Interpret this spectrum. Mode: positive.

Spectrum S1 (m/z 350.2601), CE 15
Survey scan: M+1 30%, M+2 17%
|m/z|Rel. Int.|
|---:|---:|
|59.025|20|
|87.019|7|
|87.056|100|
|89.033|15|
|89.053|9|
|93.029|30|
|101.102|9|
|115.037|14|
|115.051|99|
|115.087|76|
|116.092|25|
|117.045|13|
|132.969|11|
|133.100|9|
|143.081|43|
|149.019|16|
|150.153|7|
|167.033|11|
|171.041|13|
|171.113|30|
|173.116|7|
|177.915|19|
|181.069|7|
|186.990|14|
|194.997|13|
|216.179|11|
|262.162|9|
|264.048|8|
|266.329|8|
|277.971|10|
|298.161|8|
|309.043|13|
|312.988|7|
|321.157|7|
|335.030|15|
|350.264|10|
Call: No formula scored well. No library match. RT 10.3 min.

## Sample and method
MS platform: Waters SYNAPT G2-S
